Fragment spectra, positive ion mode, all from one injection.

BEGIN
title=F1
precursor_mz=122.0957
105.070,"1000" <C8H9+>
122.098,"306"
102.969,"115"
113.960,"110"
98.005,"100"
105.037,"96"
117.956,"77"
111.971,"67"
END
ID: Tentative composition C8H12N+. Retention time: 743 s.

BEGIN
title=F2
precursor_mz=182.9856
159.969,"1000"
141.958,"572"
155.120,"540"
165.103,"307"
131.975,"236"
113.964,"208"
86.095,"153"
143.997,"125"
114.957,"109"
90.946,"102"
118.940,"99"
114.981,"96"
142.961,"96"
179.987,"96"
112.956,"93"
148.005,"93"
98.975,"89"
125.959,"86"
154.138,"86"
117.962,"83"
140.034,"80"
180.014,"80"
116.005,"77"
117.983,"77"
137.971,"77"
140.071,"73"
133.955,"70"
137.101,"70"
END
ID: Reads as inorganic or metal-containing ion. A better scan would help confirm this. Retention time: 747 s.

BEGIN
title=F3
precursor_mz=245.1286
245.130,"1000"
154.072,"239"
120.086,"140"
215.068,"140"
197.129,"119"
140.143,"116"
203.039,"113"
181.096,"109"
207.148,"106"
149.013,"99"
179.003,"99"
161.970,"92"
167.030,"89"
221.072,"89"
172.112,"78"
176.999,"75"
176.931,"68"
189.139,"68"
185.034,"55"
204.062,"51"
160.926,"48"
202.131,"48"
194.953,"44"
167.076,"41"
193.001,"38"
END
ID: Tentative composition C14H17N2O2+. Retention time: 748 s.

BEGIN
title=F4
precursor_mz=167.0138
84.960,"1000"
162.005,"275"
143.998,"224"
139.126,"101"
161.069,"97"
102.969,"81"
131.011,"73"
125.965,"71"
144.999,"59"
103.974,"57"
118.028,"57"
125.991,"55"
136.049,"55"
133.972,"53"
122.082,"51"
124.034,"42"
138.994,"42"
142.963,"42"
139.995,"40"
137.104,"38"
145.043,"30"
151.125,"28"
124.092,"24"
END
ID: Reads as manganese adduct ion (MnC6H10NO+). Retention time: 749 s.

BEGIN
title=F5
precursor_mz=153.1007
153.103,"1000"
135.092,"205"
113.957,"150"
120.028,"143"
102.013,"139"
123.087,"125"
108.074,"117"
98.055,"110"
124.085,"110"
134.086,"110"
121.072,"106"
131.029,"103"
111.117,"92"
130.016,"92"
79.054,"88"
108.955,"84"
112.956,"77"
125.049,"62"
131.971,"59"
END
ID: The ion is C8H13N2O+. A better scan would help confirm this. Retention time: 750 s.

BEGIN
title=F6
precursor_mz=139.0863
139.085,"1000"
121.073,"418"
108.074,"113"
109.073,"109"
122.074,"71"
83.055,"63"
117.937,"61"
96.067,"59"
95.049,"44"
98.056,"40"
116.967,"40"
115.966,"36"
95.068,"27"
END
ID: The ion is C7H11N2O+. A better scan would help confirm this. Retention time: 751 s.

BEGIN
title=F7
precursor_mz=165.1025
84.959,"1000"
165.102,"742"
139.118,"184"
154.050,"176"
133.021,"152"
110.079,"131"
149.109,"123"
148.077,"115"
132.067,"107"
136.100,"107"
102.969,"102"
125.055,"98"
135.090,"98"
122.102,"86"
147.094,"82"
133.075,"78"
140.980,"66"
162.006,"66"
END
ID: Tentative composition C9H13N2O+. A better scan would help confirm this. Much of the strong signal is not assigned to this ion. Retention time: 758 s.

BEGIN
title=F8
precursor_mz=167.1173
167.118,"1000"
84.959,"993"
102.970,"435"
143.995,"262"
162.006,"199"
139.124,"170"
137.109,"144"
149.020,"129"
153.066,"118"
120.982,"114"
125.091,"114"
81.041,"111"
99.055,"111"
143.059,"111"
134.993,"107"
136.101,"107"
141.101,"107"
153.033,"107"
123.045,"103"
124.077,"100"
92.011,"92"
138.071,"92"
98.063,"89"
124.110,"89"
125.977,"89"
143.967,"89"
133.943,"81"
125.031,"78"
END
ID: Tentative composition C9H15N2O+. A better scan would help confirm this. Much of the strong signal is not assigned to this ion. Retention time: 759 s.

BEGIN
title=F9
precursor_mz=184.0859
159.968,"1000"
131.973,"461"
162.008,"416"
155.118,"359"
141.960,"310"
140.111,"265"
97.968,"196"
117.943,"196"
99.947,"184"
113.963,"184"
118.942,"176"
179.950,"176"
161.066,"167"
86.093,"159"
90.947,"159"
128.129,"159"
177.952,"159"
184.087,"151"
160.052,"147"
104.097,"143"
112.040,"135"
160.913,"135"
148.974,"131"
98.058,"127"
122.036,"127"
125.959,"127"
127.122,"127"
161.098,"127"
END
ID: Reads as inorganic or metal-containing ion. A better scan would help confirm this. Retention time: 760 s.

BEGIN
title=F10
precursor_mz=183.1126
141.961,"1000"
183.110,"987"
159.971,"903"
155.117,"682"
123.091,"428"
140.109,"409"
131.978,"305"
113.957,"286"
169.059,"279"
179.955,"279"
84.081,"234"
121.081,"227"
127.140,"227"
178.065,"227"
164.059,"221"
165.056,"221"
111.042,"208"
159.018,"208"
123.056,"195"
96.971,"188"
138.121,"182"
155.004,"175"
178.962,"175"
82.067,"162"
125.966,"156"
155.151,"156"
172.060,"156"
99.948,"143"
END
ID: Tentative composition C9H15N2O2+. A better scan would help confirm this. Much of the strong signal is not assigned to this ion. Retention time: 767 s.

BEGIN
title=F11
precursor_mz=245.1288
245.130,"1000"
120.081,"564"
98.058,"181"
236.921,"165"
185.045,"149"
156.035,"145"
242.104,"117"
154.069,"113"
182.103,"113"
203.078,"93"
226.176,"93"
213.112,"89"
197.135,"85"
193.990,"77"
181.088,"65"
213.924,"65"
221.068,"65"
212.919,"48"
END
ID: Ion C14H17N2O2+, likely [M+H]+ of C14H16N2O2; structure open. Retention time: 779 s.

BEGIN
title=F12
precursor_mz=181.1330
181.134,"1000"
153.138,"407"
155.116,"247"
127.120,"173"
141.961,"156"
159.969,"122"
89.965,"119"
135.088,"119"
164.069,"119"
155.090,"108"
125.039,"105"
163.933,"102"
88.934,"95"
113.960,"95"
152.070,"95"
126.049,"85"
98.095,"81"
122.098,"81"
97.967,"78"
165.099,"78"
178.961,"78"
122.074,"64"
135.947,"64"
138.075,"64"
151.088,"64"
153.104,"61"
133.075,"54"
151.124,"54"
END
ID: Tentative composition C10H17N2O+. Retention time: 779 s.

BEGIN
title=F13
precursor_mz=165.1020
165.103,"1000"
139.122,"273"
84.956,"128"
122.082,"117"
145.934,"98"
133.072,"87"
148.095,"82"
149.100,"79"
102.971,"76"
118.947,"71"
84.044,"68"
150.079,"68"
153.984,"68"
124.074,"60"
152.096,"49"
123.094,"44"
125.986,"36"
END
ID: The ion is C9H13N2O+. A better scan would help confirm this. Retention time: 780 s.

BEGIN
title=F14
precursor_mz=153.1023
153.102,"1000" <precursor>
135.091,"469" <C8H11N2+>
123.091,"347" <C7H11N2+>
124.060,"75"
97.029,"61"
110.066,"61"
107.049,"59" <C7H7O+>
95.059,"54" <C5H7N2+>
96.084,"52"
110.050,"52"
135.066,"50"
136.079,"48"
113.962,"46"
109.077,"44" <C6H9N2+>
122.064,"44"
111.964,"42"
112.041,"42"
81.032,"38" <C5H5O+>
END
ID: Ion C8H13N2O+, likely [M+H]+ of C8H12N2O; structure open. Retention time: 781 s.
Candidates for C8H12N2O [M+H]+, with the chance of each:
- 11% 2,5-diimino-6-methylhept-3-enal, CC(C)C(=N)C=CC(=N)C=O
- 9% (2,5-dimethyl-6-methylidene-1H-pyrazin-3-yl)methanol, C=C1NC(C)=C(CO)N=C1C
- 4% CCc1cnc(CCO)cn1 (in silico)
- 76% not listed

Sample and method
Species: Staphylococcus haemolyticus
MS platform: maXis 4G
Preparation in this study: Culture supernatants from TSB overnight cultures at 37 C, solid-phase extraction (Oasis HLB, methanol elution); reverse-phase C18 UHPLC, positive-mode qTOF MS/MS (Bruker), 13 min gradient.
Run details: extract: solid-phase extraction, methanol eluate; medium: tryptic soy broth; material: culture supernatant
Title: AMG Bloom Attack
